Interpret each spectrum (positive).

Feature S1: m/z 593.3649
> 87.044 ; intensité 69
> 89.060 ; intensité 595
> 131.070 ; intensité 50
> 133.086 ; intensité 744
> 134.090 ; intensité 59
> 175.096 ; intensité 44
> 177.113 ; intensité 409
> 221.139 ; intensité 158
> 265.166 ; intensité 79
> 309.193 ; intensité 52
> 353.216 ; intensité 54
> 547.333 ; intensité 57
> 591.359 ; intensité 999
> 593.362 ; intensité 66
Small ions: 89.060 C4H9O2+, 87.044 C4H7O2+. tR 2.9 min.

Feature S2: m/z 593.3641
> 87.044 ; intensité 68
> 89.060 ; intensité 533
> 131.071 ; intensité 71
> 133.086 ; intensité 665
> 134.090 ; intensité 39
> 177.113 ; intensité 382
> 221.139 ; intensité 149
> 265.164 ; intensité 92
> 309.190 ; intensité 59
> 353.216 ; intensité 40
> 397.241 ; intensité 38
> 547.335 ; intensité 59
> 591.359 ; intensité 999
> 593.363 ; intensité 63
Small ions: 131.071 C6H11O3+, 89.060 C4H9O2+, 87.044 C4H7O2+. tR 3.0 min.

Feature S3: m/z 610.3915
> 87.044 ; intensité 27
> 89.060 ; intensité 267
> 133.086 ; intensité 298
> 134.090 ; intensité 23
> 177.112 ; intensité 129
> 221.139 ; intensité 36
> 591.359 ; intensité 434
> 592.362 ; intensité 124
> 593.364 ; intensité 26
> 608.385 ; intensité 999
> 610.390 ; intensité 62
Small ions: 89.060 C4H9O2+. tR 3.0 min.

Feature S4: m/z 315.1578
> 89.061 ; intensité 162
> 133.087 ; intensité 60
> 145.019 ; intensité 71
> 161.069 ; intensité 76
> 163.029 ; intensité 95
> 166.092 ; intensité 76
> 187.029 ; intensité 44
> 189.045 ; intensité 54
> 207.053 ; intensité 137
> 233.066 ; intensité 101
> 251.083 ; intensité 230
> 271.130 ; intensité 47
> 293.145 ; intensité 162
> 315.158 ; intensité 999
Ion formula probably C19H23O4+. This scan alone may not settle the call. tR 3.0 min.

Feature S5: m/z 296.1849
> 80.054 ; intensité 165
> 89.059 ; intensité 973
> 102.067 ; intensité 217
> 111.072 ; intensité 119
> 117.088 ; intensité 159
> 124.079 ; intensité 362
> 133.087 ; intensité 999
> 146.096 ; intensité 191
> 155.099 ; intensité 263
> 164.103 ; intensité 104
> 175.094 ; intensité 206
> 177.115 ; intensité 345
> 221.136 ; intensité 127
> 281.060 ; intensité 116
Ion formula probably C16H26NO4+. This scan alone may not settle the call. tR 3.0 min.

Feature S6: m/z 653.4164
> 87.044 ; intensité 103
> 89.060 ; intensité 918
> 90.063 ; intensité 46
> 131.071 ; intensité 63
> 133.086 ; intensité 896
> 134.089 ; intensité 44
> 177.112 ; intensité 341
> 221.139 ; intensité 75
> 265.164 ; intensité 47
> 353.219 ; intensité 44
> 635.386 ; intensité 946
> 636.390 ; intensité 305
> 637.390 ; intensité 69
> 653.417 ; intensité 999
Small ions: 131.071 C6H11O3+, 89.060 C4H9O2+, 87.044 C4H7O2+. tR 3.0 min.

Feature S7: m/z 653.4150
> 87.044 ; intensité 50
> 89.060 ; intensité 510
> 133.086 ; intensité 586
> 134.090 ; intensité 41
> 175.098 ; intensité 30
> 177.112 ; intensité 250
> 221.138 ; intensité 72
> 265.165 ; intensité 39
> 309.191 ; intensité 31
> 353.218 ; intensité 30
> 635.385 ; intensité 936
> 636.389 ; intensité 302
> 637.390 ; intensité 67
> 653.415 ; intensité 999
Small ions: 89.060 C4H9O2+, 87.044 C4H7O2+. tR 3.0 min.

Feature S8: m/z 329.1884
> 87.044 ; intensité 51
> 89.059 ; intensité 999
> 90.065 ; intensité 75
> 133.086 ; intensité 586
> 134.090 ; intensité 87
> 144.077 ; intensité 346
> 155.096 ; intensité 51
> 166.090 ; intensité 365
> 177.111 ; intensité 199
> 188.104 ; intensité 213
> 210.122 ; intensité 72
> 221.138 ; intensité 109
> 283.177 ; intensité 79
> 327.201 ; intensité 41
Small ions: 89.059 C4H9O2+, 87.044 C4H7O2+. tR 3.0 min.

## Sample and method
Source: Homo sapiens
Instrument: maXis
Study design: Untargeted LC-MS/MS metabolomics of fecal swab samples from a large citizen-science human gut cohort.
Material: feces
Extract: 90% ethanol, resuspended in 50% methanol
Clinical group: healthy
Project: AmericanGut3K dataset
